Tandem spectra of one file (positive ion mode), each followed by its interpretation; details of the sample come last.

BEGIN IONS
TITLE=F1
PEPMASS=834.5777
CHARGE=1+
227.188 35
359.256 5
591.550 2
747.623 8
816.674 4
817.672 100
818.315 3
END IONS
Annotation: Best ion formula, uncertain: C40H84NO16+. This scan alone may not settle the call. Much of the strong signal is not assigned to this ion. Elutes at 14.9 min.

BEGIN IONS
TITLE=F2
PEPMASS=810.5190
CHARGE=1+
191.055 9 C7H11O6+
233.244 15
235.075 52 C16H11O2+
277.195 62 C21H25+
279.099 27
299.183 9
321.185 32 C22H25O2+
323.138 12
367.171 10 C26H23O2+
411.242 11 C25H33NO4+•
455.244 9
681.459 22 C38H65O10+
792.733 9
793.594 100
END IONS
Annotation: Likely formula C40H72O15 ([M+NH4]+, ion C40H76NO15+). This scan alone may not settle the call. Estimated probability 0.92. Elutes at 15.0 min.
Possible structures for C40H72O15 [M+NH4]+ (probability): CCCCCCCCc1ccc(OCCOCCOCCOCCOCCOCCOCCOCCOCCOCCOCCOCCOCC(=O)O)cc1 (0.23); CC(C)(C)CC(C)(C)c1ccc(OCCOCCOCCOCCOCCOCCOCCOCCOCCOCCOCCOCCOCC(=O)O)cc1 (in silico) (0.12); not listed (0.65)

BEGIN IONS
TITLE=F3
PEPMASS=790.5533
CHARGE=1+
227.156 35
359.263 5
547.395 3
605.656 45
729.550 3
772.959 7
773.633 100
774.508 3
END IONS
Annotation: Best ion formula, uncertain: C38H80NO15+. This scan alone may not settle the call. Much of the strong signal is not assigned to this ion. Elutes at 15.0 min.

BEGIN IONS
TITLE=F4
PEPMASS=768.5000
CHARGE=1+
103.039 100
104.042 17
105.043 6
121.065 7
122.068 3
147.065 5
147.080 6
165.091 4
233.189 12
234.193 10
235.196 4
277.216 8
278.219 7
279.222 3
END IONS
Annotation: Best ion formula, uncertain: C38H72NO14+. The selected precursor is its M+2 isotope peak. Estimated probability 0.55. Elutes at 15.4 min.

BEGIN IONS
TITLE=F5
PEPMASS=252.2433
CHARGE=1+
113.118 3
138.145 33
140.184 20
153.195 26
155.197 6
180.175 100 C12H22N+
180.786 7
192.178 3
195.188 11
234.234 7
235.255 3
END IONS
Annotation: Likely formula C15H29N3 ([M+H]+, ion C15H30N3+). This scan alone may not settle the call. Estimated probability 0.91. Elutes at 15.4 min.

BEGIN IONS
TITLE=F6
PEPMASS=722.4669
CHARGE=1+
191.052 13
233.178 16 C15H23NO+•
235.073 50
255.122 7 C13H19O5+
277.190 66
279.103 24 C21H13N+•
299.131 7
303.226 8
321.205 38 C19H29O4+
323.158 14
367.169 9 C26H23O2+
411.232 7
593.356 37 C29H53O12+
705.430 100
END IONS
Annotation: Ion formula C36H68NO13+; adduct and structure open. This scan alone may not settle the call. Estimated probability 0.93. Elutes at 15.5 min.

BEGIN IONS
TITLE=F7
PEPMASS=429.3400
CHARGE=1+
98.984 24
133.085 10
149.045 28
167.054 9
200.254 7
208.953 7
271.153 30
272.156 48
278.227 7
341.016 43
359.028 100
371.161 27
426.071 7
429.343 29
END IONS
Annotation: Likely siloxane background ion. Estimated probability 0.95. Elutes at 15.5 min.

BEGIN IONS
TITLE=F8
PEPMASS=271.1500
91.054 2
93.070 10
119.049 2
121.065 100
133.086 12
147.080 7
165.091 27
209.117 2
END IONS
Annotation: By mass alone: 93.070 C7H9+. Elutes at 15.6 min.

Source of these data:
Organism: Homo sapiens
Mass spectrometer: LTQ Orbitrap Velos
Study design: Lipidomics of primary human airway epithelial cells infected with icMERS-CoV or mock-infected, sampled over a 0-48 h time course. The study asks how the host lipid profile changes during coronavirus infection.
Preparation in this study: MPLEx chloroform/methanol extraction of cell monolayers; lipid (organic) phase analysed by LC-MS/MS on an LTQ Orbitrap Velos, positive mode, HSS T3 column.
Time: 0 h
Method: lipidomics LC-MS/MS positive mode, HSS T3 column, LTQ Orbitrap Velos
Treatment: icMERS-CoV infection
Material: primary human airway epithelial cells
Title: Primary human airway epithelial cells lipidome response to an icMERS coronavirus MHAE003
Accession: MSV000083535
